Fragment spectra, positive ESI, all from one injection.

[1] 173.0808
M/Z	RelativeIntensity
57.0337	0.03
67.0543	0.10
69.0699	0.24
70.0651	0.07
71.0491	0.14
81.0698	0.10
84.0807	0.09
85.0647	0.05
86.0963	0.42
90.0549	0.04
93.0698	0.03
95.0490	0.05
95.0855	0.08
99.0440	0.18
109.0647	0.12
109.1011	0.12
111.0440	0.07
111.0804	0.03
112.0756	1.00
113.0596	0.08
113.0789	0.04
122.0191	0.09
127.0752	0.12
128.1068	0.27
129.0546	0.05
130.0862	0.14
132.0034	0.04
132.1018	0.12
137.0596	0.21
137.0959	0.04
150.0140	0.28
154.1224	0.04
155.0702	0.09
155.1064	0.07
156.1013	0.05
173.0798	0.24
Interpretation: Losses from the precursor: 2 H2O to 137.0596, CH2O2 to 127.0752, CH2O2 + H2O to 109.0647. By mass alone: 155.0702 C8H11O3+, 127.0752 C7H11O2+, 113.0596 C6H9O2+, 112.0756 C6H10NO+, 111.0440 C6H7O2+, 109.0647 C7H9O+, 99.0440 C5H7O2+, 95.0855 C7H11+, 85.0647 C5H9O+, 81.0698 C6H9+, 71.0491 C4H7O+, 70.0651 C4H8N+, 69.0699 C5H9+, 67.0543 C5H7+. No confident formula. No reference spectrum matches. tR 2.1 min.

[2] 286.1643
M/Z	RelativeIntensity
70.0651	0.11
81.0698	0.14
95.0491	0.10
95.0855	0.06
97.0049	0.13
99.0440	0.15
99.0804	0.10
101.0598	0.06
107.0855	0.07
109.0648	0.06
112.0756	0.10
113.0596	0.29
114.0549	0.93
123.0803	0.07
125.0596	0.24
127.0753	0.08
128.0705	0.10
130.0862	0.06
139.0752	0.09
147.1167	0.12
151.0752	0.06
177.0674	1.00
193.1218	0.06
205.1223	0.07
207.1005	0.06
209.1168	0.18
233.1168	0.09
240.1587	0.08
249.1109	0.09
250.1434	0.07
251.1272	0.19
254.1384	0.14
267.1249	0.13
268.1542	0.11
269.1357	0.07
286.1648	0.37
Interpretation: Ion formula C14H24NO5+; adduct and structure open. (p = 1.00). tR 2.1 min.
Fragment ions: m/z 286.1648 precursor; m/z 268.1542 C14H22NO4+ loss of H2O; m/z 254.1384 C13H20NO4+ loss of CH4O; m/z 251.1272 C14H19O4+ loss of H2O + NH3; m/z 250.1434 C14H20NO3+ loss of 2 H2O; m/z 240.1587 C13H22NO3+ loss of CH2O2; m/z 233.1168 C14H17O3+ loss of 2 H2O + NH3; m/z 209.1168 C12H17O3+ loss of C2H7NO2; m/z 207.1005 C12H15O3+ loss of C2H9NO2; m/z 205.1223 C13H17O2+ loss of CH7NO3; m/z 193.1218 C12H17O2+ loss of C2H7NO3; m/z 151.0752 C9H11O2+ loss of C5H13NO3; m/z 147.1167 C11H15+ loss of C3H9NO5; m/z 139.0752 C8H11O2+ loss of C6H13NO3; m/z 127.0753 C7H11O2+ loss of C7H13NO3; m/z 125.0596 C7H9O2+ loss of C7H15NO3; m/z 123.0803 C8H11O+ loss of C6H13NO4; m/z 113.0596 C6H9O2+ loss of C8H15NO3; m/z 109.0648 C7H9O+ loss of C7H15NO4; m/z 107.0855 C8H11+ loss of C6H13NO5; m/z 101.0598 C5H9O2+ loss of C9H15NO3; m/z 99.0804 C6H11O+ loss of C8H13NO4; m/z 99.0440 C5H7O2+ loss of C9H17NO3; m/z 95.0855 C7H11+ loss of C7H13NO5; m/z 95.0491 C6H7O+ loss of C8H17NO4; m/z 81.0698 C6H9+

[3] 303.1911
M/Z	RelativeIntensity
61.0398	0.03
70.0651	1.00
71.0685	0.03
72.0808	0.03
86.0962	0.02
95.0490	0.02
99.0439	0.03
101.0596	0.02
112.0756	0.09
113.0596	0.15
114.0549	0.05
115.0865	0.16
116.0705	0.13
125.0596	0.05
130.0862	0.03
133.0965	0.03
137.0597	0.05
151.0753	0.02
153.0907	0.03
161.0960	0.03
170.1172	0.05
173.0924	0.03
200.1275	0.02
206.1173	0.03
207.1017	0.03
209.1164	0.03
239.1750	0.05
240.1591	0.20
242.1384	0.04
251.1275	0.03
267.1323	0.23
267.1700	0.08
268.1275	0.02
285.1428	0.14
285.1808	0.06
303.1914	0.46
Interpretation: Tentatively 9-[[(1S)-4-amino-1-carboxybutyl]amino]-9-oxononanoic acid, NCCCC(NC(=O)CCCCCCCC(=O)O)C(=O)O or a related isomer (C14H26N2O5, [M+H]+). Likely class: Carboxylic acids and derivatives. (p = 0.51). tR 2.1 min.
Chance of each structure for C14H26N2O5 [M+H]+: 9-[[(1S)-4-amino-1-carboxybutyl]amino]-9-oxononanoic acid, NCCCC(NC(=O)CCCCCCCC(=O)O)C(=O)O 32%; not listed 68%
Fragment ions: m/z 303.1914 precursor; m/z 285.1808 C14H25N2O4+ loss of H2O; m/z 267.1700 C14H23N2O3+ loss of 2 H2O; m/z 242.1384 C12H20NO4+ loss of C2H7NO; m/z 240.1591 C13H22NO3+ loss of CH5NO2; m/z 239.1750 C13H23N2O2+ loss of CH2O2 + H2O; m/z 170.1172 C9H16NO2+ loss of C5H11NO3; m/z 137.0597 C8H9O2+ loss of C6H18N2O3; m/z 125.0596 C7H9O2+ loss of C7H18N2O3; m/z 116.0705 C5H10NO2+ loss of C9H17NO3; m/z 115.0865 C5H11N2O+ loss of C9H16O4; m/z 114.0549 C5H8NO2+ loss of C9H19NO3; m/z 113.0596 C6H9O2+ loss of C8H18N2O3; m/z 112.0756 C6H10NO+ loss of C8H17NO4; m/z 70.0651 C4H8N+

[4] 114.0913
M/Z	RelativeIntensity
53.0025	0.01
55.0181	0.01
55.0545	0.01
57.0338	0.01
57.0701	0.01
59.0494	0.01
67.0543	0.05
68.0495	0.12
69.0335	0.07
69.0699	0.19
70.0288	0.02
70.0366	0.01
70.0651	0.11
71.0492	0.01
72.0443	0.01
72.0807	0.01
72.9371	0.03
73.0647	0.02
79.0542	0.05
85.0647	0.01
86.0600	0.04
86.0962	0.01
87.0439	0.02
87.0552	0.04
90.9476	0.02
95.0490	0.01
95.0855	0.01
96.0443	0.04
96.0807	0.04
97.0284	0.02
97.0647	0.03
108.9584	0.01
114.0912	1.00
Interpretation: Ion C6H12NO+, likely [M+H]+ of C6H11NO; structure open. (p = 0.75). tR 2.1 min.
Chance of each structure for C6H11NO [M+H]+: Caprolactam, OC1=NCCCCC1 37%; not listed 63%
Fragment ions: m/z 114.0912 precursor; m/z 97.0647 C6H9O+ loss of NH3; m/z 96.0807 C6H10N+ loss of H2O; m/z 86.0600 C4H8NO+ loss of C2H4; m/z 85.0647 C5H9O+ loss of CH3N; m/z 79.0542 C6H7+ loss of H2O + NH3; m/z 73.0647 C4H9O+ loss of C2H3N; m/z 72.0807 C4H10N+ loss of C2H2O; m/z 72.0443 C3H6NO+ loss of C3H6; m/z 71.0492 C4H7O+ loss of C2H5N; m/z 70.0651 C4H8N+ loss of C2H4O; m/z 70.0288 C3H4NO+ loss of C3H8; m/z 69.0699 C5H9+ loss of CH3NO; m/z 69.0335 C4H5O+ loss of C2H7N; m/z 68.0495 C4H6N+ loss of C2H6O; m/z 67.0543 C5H7+ loss of CH5NO; m/z 55.0545 C4H7+ loss of C2H5NO; m/z 55.0181 C3H3O+ loss of C3H9N

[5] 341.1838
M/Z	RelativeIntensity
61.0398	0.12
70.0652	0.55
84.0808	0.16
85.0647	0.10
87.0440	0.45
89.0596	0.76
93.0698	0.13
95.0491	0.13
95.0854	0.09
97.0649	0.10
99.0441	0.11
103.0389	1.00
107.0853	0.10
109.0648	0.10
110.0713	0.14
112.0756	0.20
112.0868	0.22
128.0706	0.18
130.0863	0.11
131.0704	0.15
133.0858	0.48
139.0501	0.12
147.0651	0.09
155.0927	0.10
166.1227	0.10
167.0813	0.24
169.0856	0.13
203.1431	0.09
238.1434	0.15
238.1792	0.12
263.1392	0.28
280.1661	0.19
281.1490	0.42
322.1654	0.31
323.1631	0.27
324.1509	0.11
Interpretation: By mass alone: 167.0813 C8H11N2O2+, 166.1227 C10H16NO+, 155.0927 C6H11N4O+, 147.0651 C6H11O4+, 139.0501 C6H7N2O2+, 133.0858 C6H13O3+, 131.0704 C6H11O3+, 130.0863 C6H12NO2+, 128.0706 C6H10NO2+, 112.0868 C5H10N3+, 112.0756 C6H10NO+, 110.0713 C5H8N3+, 109.0648 C7H9O+, 107.0853 C8H11+, 103.0389 C4H7O3+, 99.0441 C5H7O2+, 97.0649 C6H9O+, 95.0854 C7H11+, 95.0491 C6H7O+, 93.0698 C7H9+, 89.0596 C4H9O2+, 87.0440 C4H7O2+, 85.0647 C5H9O+, 84.0808 C5H10N+, 70.0652 C4H8N+. Commonly read as 133.0858 (polyethylene glycol unit), 89.0596 (polyethylene glycol unit), 84.0808 (lysine or pipecolate immonium), though other structures fit. No confident formula. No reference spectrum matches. tR 2.1 min.

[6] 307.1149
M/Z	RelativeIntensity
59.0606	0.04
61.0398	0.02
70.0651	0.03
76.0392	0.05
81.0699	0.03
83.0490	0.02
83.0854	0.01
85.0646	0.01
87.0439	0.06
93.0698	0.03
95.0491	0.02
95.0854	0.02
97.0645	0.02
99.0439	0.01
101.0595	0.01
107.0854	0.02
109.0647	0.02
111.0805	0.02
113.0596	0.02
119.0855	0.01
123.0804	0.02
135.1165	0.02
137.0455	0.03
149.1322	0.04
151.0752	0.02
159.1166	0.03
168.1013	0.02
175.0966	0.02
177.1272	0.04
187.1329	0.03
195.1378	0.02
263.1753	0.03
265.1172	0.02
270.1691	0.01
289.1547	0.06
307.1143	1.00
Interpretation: By mass alone: 149.1322 C11H17+, 137.0455 C5H5N4O+, 135.1165 C10H15+, 123.0804 C8H11O+, 119.0855 C9H11+, 113.0596 C6H9O2+, 111.0805 C7H11O+, 109.0647 C7H9O+, 107.0854 C8H11+, 101.0595 C5H9O2+, 99.0439 C5H7O2+, 97.0645 C6H9O+, 95.0854 C7H11+, 95.0491 C6H7O+, 93.0698 C7H9+, 87.0439 C4H7O2+, 85.0646 C5H9O+, 83.0854 C6H11+, 83.0490 C5H7O+, 81.0699 C6H9+, 76.0392 C2H6NO2+, 70.0651 C4H8N+, 59.0606 C2H7N2+. Commonly read as 70.0651 (proline immonium), though other structures fit. No confident formula. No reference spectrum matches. tR 2.1 min.

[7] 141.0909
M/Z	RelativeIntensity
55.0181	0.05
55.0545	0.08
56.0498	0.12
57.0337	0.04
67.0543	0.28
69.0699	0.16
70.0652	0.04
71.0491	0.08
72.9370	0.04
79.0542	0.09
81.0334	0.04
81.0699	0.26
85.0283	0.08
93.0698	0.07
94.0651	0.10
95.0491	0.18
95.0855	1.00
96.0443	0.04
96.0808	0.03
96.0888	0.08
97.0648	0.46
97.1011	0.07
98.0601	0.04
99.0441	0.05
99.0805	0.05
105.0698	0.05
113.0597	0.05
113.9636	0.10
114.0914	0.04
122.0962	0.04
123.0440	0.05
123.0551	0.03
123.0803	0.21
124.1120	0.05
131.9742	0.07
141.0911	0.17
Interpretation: Ion C8H13O2+, likely [M+H]+ of C8H12O2; structure open. (p = 0.71). tR 2.1 min.
Chance of each structure for C8H14O3 [M+H-H2O]+: 2-Oxooctanoic acid, CCCCCCC(=O)C(=O)O 10%; 4-keto-n-caprylic acid, CCCCC(=O)CCC(=O)O 4%; not listed 86%
Fragment ions: m/z 141.0911 precursor; m/z 123.0803 C8H11O+ loss of H2O; m/z 113.0597 C6H9O2+ loss of C2H4; m/z 105.0698 C8H9+ loss of 2 H2O; m/z 99.0805 C6H11O+ loss of C2H2O; m/z 99.0441 C5H7O2+ loss of C3H6; m/z 97.1011 C7H13+ loss of CO2; m/z 97.0648 C6H9O+ loss of C2H4O; m/z 95.0855 C7H11+ loss of CH2O2; m/z 95.0491 C6H7O+ loss of C2H6O; m/z 93.0698 C7H9+ loss of CH4O2; m/z 85.0283 C4H5O2+ loss of C4H8; m/z 81.0699 C6H9+ loss of C2H4O2; m/z 79.0542 C6H7+ loss of C2H6O2; m/z 71.0491 C4H7O+ loss of C4H6O; m/z 69.0699 C5H9+ loss of C3H4O2; m/z 67.0543 C5H7+ loss of C3H6O2; m/z 57.0337 C3H5O+ loss of C5H8O; m/z 55.0545 C4H7+ loss of C4H6O2; m/z 55.0181 C3H3O+ loss of C5H10O

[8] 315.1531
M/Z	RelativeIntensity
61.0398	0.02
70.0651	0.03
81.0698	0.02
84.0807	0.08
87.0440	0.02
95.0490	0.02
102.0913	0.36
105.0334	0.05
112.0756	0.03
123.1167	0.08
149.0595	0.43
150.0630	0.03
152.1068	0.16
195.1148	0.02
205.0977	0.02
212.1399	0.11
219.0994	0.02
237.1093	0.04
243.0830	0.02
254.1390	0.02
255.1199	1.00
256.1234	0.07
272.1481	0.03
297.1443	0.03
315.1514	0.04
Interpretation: By mass alone: 152.1068 C9H14NO+, 123.1167 C9H15+, 102.0913 C5H12NO+, 84.0807 C5H10N+. No confident formula. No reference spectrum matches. tR 2.1 min.

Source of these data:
Source given for the study: built environment
Mass spectrometer: Q Exactive
Setting: research building
Material: metal surface swab
Method: C18 positive ESI Q Exactive Plus
Extract: 50% ethanol
Surface location: door_handle_lab
Project: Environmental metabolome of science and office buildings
